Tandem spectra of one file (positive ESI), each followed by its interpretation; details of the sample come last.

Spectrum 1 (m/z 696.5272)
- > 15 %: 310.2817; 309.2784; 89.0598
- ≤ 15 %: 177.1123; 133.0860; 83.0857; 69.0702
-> Tentatively CCCCCCCCC=CCCCCCCCC(=O)OCCOCCOCCOCCOCCOCCOCCOCCOCCO or a related isomer (C36H70O11, [M+NH4]+). (p = 0.65). tR 313 s.
Fragment ions: 89.0598 = C4H9O2+ | 133.0860 = C6H13O3+ | 309.2784 = C20H37O2+
Chance of each structure for C36H70O11 [M+NH4]+: CCCCCCCCC=CCCCCCCCC(=O)OCCOCCOCCOCCOCCOCCOCCOCCOCCO, p=0.65 | none of these, p=0.35

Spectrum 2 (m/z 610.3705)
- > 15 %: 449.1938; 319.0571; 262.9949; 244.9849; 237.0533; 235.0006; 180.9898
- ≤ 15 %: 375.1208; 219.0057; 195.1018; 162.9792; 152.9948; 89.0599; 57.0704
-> By mass alone: 89.0599 C4H9O2+, 57.0704 C4H9+. tR 304 s.

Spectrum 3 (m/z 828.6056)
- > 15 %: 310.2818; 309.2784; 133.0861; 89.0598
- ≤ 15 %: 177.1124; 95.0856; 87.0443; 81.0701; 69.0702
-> Tentatively CCCCCCCCC=CCCCCCCCC(=O)OCCOCCOCCOCCOCCOCCOCCOCCOCCOCCOCCOCCO or a related isomer (C42H82O14, [M+NH4]+). (p = 0.69). tR 311 s.
Fragment ions: 89.0598 = C4H9O2+ | 133.0861 = C6H13O3+ | 309.2784 = C20H37O2+
Chance of each structure for C42H82O14 [M+NH4]+: CCCCCCCCC=CCCCCCCCC(=O)OCCOCCOCCOCCOCCOCCOCCOCCOCCOCCOCCOCCO, p=0.69 | none of these, p=0.31

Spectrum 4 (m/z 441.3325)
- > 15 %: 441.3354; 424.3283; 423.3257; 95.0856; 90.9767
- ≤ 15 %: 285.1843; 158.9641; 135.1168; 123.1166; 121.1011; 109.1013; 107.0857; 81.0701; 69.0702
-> Ion C29H45O3+, likely [M+H]+ of C29H44O3; structure open. (p = 0.85). tR 306 s.
Fragment ions: 69.0702 = C5H9+ | 81.0701 = C6H9+ | 95.0856 = C7H11+ | 107.0857 = C8H11+ | 109.1013 = C8H13+ | 121.1011 = C9H13+ | 123.1166 = C9H15+ | 135.1168 = C10H15+ | 285.1843 = C19H25O2+ | 423.3257 = C29H43O2+ | 441.3354 = C29H45O3+ precursor

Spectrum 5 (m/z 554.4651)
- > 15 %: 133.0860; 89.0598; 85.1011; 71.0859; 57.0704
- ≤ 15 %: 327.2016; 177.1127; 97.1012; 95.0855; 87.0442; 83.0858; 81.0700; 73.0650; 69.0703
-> Tentatively CCCCCCCCCCCCCCCOCCOCCOCCOCCOCCOCCOCCO or a related isomer (C29H60O8, [M+NH4]+). Class: Organooxygen compounds. (p = 0.64). tR 315 s.
Fragment ions: 57.0704 = C4H9+ | 71.0859 = C5H11+ | 73.0650 = C4H9O+ | 81.0700 = C6H9+ | 83.0858 = C6H11+ | 85.1011 = C6H13+ | 87.0442 = C4H7O2+ | 327.2016 = C14H31O8+
Chance of each structure for C29H60O8 [M+NH4]+: CCCCCCCCCCCCCCCOCCOCCOCCOCCOCCOCCOCCO, p=0.64 | none of these, p=0.36

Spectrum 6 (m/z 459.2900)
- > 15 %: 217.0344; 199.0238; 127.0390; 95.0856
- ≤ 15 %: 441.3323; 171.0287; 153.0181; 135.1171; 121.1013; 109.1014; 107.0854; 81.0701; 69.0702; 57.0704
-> By mass alone: 135.1171 C10H15+, 121.1013 C9H13+, 109.1014 C8H13+, 107.0854 C8H11+, 95.0856 C7H11+, 81.0701 C6H9+, 69.0702 C5H9+, 57.0704 C4H9+. tR 304 s.

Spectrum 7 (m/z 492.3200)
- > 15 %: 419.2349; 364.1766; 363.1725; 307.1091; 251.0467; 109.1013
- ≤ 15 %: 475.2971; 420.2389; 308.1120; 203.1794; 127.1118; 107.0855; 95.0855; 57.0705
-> [M+NH4]+ of C28H43O4P; best candidate, uncertain: bis(2,4-ditert-butylphenyl) hydrogen phosphate, CC(C)(C)c1ccc(OP(=O)(O)Oc2ccc(C(C)(C)C)cc2C(C)(C)C)c(C(C)(C)C)c1. Class: Organic phosphoric acids and derivatives. (p = 0.59). tR 313 s.
Fragment ions: 57.0705 = C4H9+ | 95.0855 = C7H11+ | 107.0855 = C8H11+ | 109.1013 = C8H13+ | 127.1118 = C8H15O+ | 203.1794 = C15H23+ | 251.0467 = C12H12O4P+ | 307.1091 = C16H20O4P+ | 363.1725 = C20H28O4P+ | 419.2349 = C24H36O4P+ | 475.2971 = C28H44O4P+
Chance of each structure for C28H43O4P [M+NH4]+: bis(2,4-ditert-butylphenyl) hydrogen phosphate, CC(C)(C)c1ccc(OP(=O)(O)Oc2ccc(C(C)(C)C)cc2C(C)(C)C)c(C(C)(C)C)c1, p=0.59 | bis(2,6-ditert-butylphenyl) hydrogen phosphate, CC(C)(C)c1cccc(C(C)(C)C)c1OP(=O)(O)Oc1c(C(C)(C)C)cccc1C(C)(C)C, p=0.04 | bis(3,5-ditert-butylphenyl) hydrogen phosphate, CC(C)(C)c1cc(OP(=O)(O)Oc2cc(C(C)(C)C)cc(C(C)(C)C)c2)cc(C(C)(C)C)c1, p=0.03 | none of these, p=0.34

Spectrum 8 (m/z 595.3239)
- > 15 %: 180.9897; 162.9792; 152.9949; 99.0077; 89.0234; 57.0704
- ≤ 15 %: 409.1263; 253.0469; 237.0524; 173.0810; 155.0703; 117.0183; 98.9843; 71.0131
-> Tentative composition C28H52O11P+. (p = 0.65). tR 306 s.
Fragment ions: 57.0704 = C4H9+ | 71.0131 = C3H3O2+ | 89.0234 = C3H5O3+ | 98.9843 = H4O4P+ | 99.0077 = C4H3O3+ | 117.0183 = C4H5O4+ | 152.9949 = C3H6O5P+ | 155.0703 = C8H11O3+ | 162.9792 = C4H4O5P+ | 173.0810 = C8H13O4+ | 180.9897 = C4H6O6P+ | 237.0524 = C8H14O6P+ | 253.0469 = C8H14O7P+ | 409.1263 = C16H26O10P+

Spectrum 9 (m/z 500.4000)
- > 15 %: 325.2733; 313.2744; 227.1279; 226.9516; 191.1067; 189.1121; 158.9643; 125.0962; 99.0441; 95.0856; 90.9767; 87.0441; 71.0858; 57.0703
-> By mass alone: 95.0856 C7H11+, 87.0441 C4H7O2+, 71.0858 C5H11+, 57.0703 C4H9+. tR 314 s.

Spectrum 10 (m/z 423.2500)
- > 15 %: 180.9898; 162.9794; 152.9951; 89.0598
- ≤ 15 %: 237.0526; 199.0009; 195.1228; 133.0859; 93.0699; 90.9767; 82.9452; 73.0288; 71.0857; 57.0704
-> Tentative composition C20H40O7P+. (p = 0.60). tR 307 s.
Fragment ions: 57.0704 = C4H9+ | 71.0857 = C5H11+ | 73.0288 = C3H5O2+ | 89.0598 = C4H9O2+ | 93.0699 = C7H9+ | 133.0859 = C6H13O3+ | 152.9951 = C3H6O5P+ | 162.9794 = C4H4O5P+ | 180.9898 = C4H6O6P+ | 199.0009 = C4H8O7P+ | 237.0526 = C8H14O6P+
Chance of each structure for C20H39O7P [M+H]+: (1,4-dioctoxy-1,4-dioxobutan-2-yl)phosphonic acid, CCCCCCCCOC(=O)CC(C(=O)OCCCCCCCC)P(=O)(O)O, p=0.13 | dibutyl 2-dibutoxyphosphorylbutanedioate, CCCCOC(=O)CC(C(=O)OCCCC)P(=O)(OCCCC)OCCCC, p=0.09 | none of these, p=0.78

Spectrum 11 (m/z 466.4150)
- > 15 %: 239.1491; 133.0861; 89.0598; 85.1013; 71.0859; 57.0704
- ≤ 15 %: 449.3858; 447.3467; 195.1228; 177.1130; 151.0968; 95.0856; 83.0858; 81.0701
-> By mass alone: 89.0598 C4H9O2+, 85.1013 C6H13+, 83.0858 C6H11+, 71.0859 C5H11+, 57.0704 C4H9+. tR 314 s.

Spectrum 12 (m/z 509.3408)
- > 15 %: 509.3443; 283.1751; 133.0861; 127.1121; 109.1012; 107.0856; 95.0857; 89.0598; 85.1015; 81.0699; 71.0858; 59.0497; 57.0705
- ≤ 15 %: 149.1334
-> Tentative composition C27H50NaO7+. tR 312 s.
Fragment ions: 57.0705 = C4H9+ | 59.0497 = C3H7O+ | 71.0858 = C5H11+ | 81.0699 = C6H9+ | 85.1015 = C6H13+ | 95.0857 = C7H11+ | 107.0856 = C8H11+ | 109.1012 = C8H13+ | 127.1121 = C8H15O+ | 149.1334 = C11H17+ | 283.1751 = C12H27O7+ | 509.3443 = C27H50NaO7+ precursor

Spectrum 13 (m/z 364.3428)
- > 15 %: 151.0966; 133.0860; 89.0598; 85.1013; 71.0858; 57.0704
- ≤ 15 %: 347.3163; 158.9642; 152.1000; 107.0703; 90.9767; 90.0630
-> Tentatively 2-[2-(2-tetradecoxyethoxy)ethoxy]ethanol, CCCCCCCCCCCCCCOCCOCCOCCO or a related isomer (C20H42O4, [M+NH4]+). Class: Organooxygen compounds. (p = 0.59). tR 305 s.
Fragment ions: 57.0704 = C4H9+ | 71.0858 = C5H11+ | 85.1013 = C6H13+ | 107.0703 = C4H11O3+ | 151.0966 = C6H15O4+ | 347.3163 = C20H43O4+
Chance of each structure for C20H42O4 [M+NH4]+: 2-[2-(2-tetradecoxyethoxy)ethoxy]ethanol, CCCCCCCCCCCCCCOCCOCCOCCO, p=0.59 | none of these, p=0.41

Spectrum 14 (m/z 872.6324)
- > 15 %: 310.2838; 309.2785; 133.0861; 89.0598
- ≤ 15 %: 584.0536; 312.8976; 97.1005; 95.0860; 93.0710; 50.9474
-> Ion C44H90NO15+, likely [M+NH4]+ of C44H86O15; structure open. (p = 0.90). tR 311 s.
Fragment ions: 89.0598 = C4H9O2+ | 93.0710 = C7H9+ | 95.0860 = C7H11+ | 97.1005 = C7H13+ | 133.0861 = C6H13O3+ | 309.2785 = C20H37O2+
Chance of each structure for C44H86O15 [M+NH4]+: CCCCCCCCC=CCCCCCCCC(=O)OCCOCCOCCOCCOCCOCCOCCOCCOCCOCCOCCOCCOCCO (in silico), p=0.20 | none of these, p=0.80

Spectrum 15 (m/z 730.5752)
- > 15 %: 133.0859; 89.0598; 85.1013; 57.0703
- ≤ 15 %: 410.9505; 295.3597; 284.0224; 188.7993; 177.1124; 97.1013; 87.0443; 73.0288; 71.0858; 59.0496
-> By mass alone: 97.1013 C7H13+, 89.0598 C4H9O2+, 87.0443 C4H7O2+, 85.1013 C6H13+, 73.0288 C3H5O2+, 71.0858 C5H11+, 59.0496 C3H7O+, 57.0703 C4H9+. tR 312 s.

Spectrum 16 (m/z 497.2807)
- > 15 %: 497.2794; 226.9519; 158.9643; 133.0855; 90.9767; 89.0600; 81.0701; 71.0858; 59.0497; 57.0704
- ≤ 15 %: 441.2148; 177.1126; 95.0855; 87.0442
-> Tentative composition C28H43NaO4P+. Another ion of the same compound would help confirm this. tR 312 s.

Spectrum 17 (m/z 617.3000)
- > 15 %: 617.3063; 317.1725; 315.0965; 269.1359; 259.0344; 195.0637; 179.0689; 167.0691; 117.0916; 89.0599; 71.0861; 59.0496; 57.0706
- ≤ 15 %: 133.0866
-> By mass alone: 133.0866 C6H13O3+, 117.0916 C6H13O2+, 89.0599 C4H9O2+, 71.0861 C5H11+, 59.0496 C3H7O+, 57.0706 C4H9+. tR 305 s.

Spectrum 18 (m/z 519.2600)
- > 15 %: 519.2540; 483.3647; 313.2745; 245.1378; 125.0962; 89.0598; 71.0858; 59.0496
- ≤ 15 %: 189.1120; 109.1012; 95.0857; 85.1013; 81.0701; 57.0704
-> By mass alone: 109.1012 C8H13+, 95.0857 C7H11+, 89.0598 C4H9O2+, 85.1013 C6H13+, 81.0701 C6H9+, 71.0858 C5H11+, 59.0496 C3H7O+, 57.0704 C4H9+. Ranked ion formulas (unconfirmed): C28H39O9+ (83% of fragment height). tR 312 s.

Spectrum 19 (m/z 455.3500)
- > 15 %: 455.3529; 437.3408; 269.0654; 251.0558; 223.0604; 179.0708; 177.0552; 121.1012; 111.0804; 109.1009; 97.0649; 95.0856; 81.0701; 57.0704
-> The ion is C30H47O3+. A better scan would help confirm this. (p = 0.93). tR 308 s.
Fragment ions: 57.0704 = C4H9+ | 81.0701 = C6H9+ | 95.0856 = C7H11+ | 97.0649 = C6H9O+ | 109.1009 = C8H13+ | 111.0804 = C7H11O+ | 121.1012 = C9H13+ | 177.0552 = C10H9O3+ | 179.0708 = C10H11O3+ | 437.3408 = C30H45O2+ | 455.3529 = C30H47O3+ precursor

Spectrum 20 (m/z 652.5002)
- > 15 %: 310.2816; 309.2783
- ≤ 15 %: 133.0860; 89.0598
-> Tentatively CCCCCCCCC=CCCCCCCCC(=O)OCCOCCOCCOCCOCCOCCOCCOCCO or a related isomer (C34H66O10, [M+NH4]+). (p = 0.59). tR 315 s.
Fragment ions: 309.2783 = C20H37O2+
Chance of each structure for C34H66O10 [M+NH4]+: CCCCCCCCC=CCCCCCCCC(=O)OCCOCCOCCOCCOCCOCCOCCOCCO, p=0.59 | none of these, p=0.41

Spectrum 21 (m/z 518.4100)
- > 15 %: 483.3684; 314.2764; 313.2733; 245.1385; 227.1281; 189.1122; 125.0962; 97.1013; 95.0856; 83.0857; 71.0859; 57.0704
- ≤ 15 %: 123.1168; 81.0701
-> By mass alone: 123.1168 C9H15+, 97.1013 C7H13+, 95.0856 C7H11+, 83.0857 C6H11+, 81.0701 C6H9+, 71.0859 C5H11+, 57.0704 C4H9+. tR 315 s.

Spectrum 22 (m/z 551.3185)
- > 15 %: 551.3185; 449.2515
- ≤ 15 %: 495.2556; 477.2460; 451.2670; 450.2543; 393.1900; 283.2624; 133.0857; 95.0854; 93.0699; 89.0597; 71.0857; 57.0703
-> Tentative composition C28H48NaO9+. (p = 0.64). tR 309 s.
Fragment ions: 57.0703 = C4H9+ | 71.0857 = C5H11+ | 89.0597 = C4H9O2+ | 93.0699 = C7H9+ | 95.0854 = C7H11+ | 133.0857 = C6H13O3+ | 283.2624 = C18H35O2+ | 393.1900 = C19H30NaO7+ | 477.2460 = C24H38NaO8+ | 495.2556 = C24H40NaO9+ | 551.3185 = C28H48NaO9+ precursor

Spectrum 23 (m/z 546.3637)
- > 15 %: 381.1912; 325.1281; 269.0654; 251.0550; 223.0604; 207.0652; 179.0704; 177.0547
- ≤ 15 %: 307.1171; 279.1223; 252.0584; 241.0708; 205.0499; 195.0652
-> Ion C28H52NO9+, likely [M+NH4]+ of C28H48O9; structure open. (p = 0.88). tR 309 s.
Fragment ions: 177.0547 = C10H9O3+ | 179.0704 = C10H11O3+ | 195.0652 = C10H11O4+ | 205.0499 = C11H9O4+ | 207.0652 = C11H11O4+ | 223.0604 = C11H11O5+ | 241.0708 = C11H13O6+ | 251.0550 = C12H11O6+ | 269.0654 = C12H13O7+ | 279.1223 = C15H19O5+

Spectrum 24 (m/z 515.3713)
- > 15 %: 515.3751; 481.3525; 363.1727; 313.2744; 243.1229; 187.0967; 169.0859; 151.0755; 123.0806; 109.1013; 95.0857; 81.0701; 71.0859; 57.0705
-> Tentative composition C30H52NaO5+. The call may need more than this one scan. (p = 0.58). tR 313 s.
Fragment ions: 57.0705 = C4H9+ | 71.0859 = C5H11+ | 81.0701 = C6H9+ | 95.0857 = C7H11+ | 109.1013 = C8H13+ | 151.0755 = C9H11O2+ | 169.0859 = C9H13O3+ | 187.0967 = C9H15O4+ | 243.1229 = C12H19O5+ | 313.2744 = C19H37O3+ | 515.3751 = C30H52NaO5+ precursor

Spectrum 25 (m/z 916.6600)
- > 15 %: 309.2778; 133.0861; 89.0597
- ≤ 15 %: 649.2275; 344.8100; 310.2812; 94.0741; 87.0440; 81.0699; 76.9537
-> Likely CCCCCCCCC=CCCCCCCCC(=O)OCCOCCOCCOCCOCCOCCOCCOCCOCCOCCOCCOCCOCCOCCO or a close isomer (C46H90O16, [M+NH4]+). (p = 0.73). tR 311 s.
Fragment ions: 81.0699 = C6H9+ | 87.0440 = C4H7O2+ | 89.0597 = C4H9O2+ | 133.0861 = C6H13O3+ | 309.2778 = C20H37O2+
Chance of each structure for C46H90O16 [M+NH4]+: CCCCCCCCC=CCCCCCCCC(=O)OCCOCCOCCOCCOCCOCCOCCOCCOCCOCCOCCOCCOCCOCCO, p=0.73 | none of these, p=0.27

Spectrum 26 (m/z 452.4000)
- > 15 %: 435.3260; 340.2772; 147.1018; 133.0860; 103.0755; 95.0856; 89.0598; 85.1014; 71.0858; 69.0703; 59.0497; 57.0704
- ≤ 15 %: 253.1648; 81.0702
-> By mass alone: 95.0856 C7H11+, 89.0598 C4H9O2+, 85.1014 C6H13+, 81.0702 C6H9+, 71.0858 C5H11+, 69.0703 C5H9+, 59.0497 C3H7O+, 57.0704 C4H9+. tR 307 s.

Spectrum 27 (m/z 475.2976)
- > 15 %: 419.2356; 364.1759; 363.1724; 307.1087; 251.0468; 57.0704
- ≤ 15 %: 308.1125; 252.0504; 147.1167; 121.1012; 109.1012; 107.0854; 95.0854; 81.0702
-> [M+H]+ of C28H43O4P; best candidate, uncertain: bis(2,4-ditert-butylphenyl) hydrogen phosphate, CC(C)(C)c1ccc(OP(=O)(O)Oc2ccc(C(C)(C)C)cc2C(C)(C)C)c(C(C)(C)C)c1. Class: Organic phosphoric acids and derivatives. (p = 0.55). tR 309 s.
Fragment ions: 57.0704 = C4H9+ | 81.0702 = C6H9+ | 95.0854 = C7H11+ | 107.0854 = C8H11+ | 109.1012 = C8H13+ | 121.1012 = C9H13+ | 147.1167 = C11H15+ | 251.0468 = C12H12O4P+ | 307.1087 = C16H20O4P+ | 363.1724 = C20H28O4P+ | 419.2356 = C24H36O4P+
Chance of each structure for C28H43O4P [M+H]+: bis(2,4-ditert-butylphenyl) hydrogen phosphate, CC(C)(C)c1ccc(OP(=O)(O)Oc2ccc(C(C)(C)C)cc2C(C)(C)C)c(C(C)(C)C)c1, p=0.55 | none of these, p=0.45

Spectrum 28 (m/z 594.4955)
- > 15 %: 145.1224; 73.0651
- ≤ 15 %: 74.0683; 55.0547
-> Tentative composition C32H68NO8+. (p = 0.52). tR 310 s.
Fragment ions: 55.0547 = C4H7+ | 73.0651 = C4H9O+ | 145.1224 = C8H17O2+
Chance of each structure for C32H64O8 [M+NH4]+: 1,6,11,16,21,26,31,36-octaoxacyclotetracontane, C1CCOCCCCOCCCCOCCCCOCCCCOCCCCOCCCCOCCCCOC1, p=0.32 | none of these, p=0.68

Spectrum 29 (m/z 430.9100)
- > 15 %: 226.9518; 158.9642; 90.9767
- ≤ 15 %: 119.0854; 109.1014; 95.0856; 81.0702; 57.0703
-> Likely inorganic or metal-containing ion. (p = 0.80). tR 314 s.

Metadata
Organism: Homo sapiens
Mass spectrometer: Q Exactive
Method: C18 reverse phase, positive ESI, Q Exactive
Extract: ethanol-water (9:1)
Time: day 5
Material: oral cavity swab
